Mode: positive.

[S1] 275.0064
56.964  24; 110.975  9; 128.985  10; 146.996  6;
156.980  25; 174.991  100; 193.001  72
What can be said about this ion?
Reads as metal adduct ion. Retention 161 s.

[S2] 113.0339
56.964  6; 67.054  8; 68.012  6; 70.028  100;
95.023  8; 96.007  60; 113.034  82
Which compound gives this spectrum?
[M+H]+ of C4H4N2O2; best candidate, uncertain: Uracil, O=c1cc[nH]c(=O)[nH]1. Class: Diazines. Retention 161 s.
Peak formulas, by exact mass: 68.012 = C3H2NO+; 70.028 = C3H4NO+; 95.023 = C4H3N2O+; 96.007 = C4H2NO2+; 113.034 = C4H5N2O2+ (precursor)
Candidates for C4H4N2O2 [M+H]+, with the chance of each: Uracil, O=c1cc[nH]c(=O)[nH]1 (0.61); other (0.39)

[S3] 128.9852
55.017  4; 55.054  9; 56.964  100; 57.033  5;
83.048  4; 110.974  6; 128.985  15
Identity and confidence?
Reads as metal adduct ion. Retention 161 s.

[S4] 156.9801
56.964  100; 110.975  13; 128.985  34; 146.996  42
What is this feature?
Neutral losses: CO to 128.985, CH2O2 to 110.975. Retention 160 s.

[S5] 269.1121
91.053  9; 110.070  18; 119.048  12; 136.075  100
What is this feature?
Tentatively Tyrosyl-Serine, NC(Cc1ccc(O)cc1)C(=O)NC(CO)C(=O)O or a related isomer (C12H16N2O5, [M+H]+). Class: Carboxylic acids and derivatives. Retention 159 s.
Peak formulas, by exact mass: 91.053 = C7H7+; 119.048 = C8H7O+; 136.075 = C8H10NO+
Candidates for C12H16N2O5 [M+H]+, with the chance of each: Tyrosyl-Serine, NC(Cc1ccc(O)cc1)C(=O)NC(CO)C(=O)O (0.56); NC(COC(=O)C(N)Cc1ccc(O)cc1)C(=O)O (0.03); other (0.41)

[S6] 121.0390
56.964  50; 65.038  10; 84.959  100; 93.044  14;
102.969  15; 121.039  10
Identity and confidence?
Tentative composition C6H5N2O+. Some main peaks are unassigned, so the spectrum may be mixed. Retention 159 s.

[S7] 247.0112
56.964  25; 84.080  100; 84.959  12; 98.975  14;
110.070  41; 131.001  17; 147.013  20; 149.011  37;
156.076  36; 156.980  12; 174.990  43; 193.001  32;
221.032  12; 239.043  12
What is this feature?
Neutral losses: C6H10O5 to 84.959. Retention 161 s.

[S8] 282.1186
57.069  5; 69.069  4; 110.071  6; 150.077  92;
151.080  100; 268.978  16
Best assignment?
Ion formula C11H16N5O4+; adduct and structure open. Some main peaks are unassigned, so the spectrum may be mixed. Retention 159 s.

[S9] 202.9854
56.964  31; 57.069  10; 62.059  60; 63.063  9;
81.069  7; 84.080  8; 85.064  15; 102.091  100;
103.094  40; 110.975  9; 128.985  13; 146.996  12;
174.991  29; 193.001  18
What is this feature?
Neutral losses: CO to 174.991, C2H2O3 to 128.985. Retention 161 s.

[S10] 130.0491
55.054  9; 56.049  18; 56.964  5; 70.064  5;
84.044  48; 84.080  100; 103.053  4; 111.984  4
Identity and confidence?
Likely formula C5H7NO3 ([M+H]+, ion C5H8NO3+). Some main peaks are unassigned, so the spectrum may be mixed. Retention 162 s.

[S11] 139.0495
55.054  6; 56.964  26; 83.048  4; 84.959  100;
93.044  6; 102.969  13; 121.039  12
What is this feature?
Ion formula C6H7N2O2+; adduct and structure open. Some main peaks are unassigned, so the spectrum may be mixed. Retention 161 s.

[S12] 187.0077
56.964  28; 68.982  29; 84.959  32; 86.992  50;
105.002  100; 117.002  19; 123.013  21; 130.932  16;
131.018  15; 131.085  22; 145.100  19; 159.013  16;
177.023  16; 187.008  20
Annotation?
Neutral losses: CO to 159.013. Retention 162 s.

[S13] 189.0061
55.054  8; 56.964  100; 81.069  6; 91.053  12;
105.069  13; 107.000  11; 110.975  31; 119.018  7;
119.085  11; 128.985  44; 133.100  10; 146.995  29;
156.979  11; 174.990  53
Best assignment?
Neutral losses: CH4O to 156.979, C2H2O to 146.995, C2H4O2 to 128.985, C5H8O4 to 56.964. Retention 161 s.

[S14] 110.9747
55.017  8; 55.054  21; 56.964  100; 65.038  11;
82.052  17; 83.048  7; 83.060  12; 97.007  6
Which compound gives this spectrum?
Likely calcium adduct ion: CaC3H3O2+. Retention 162 s.

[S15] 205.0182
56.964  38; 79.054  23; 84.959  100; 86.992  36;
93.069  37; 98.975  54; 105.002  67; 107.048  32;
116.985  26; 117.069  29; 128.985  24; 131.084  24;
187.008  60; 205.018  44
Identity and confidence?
Likely calcium adduct ion: CaC4H11N3O2S+. Retention 162 s.

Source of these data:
Sample origin: Homo sapiens
Instrument: Orbitrap Fusion Lumos
Sample: material: plasma (NIST RM 8231 suite); extract: cold ethanol protein precipitation; group: suite 3 material A; method: C18 HSS T3, positive mode
Dataset: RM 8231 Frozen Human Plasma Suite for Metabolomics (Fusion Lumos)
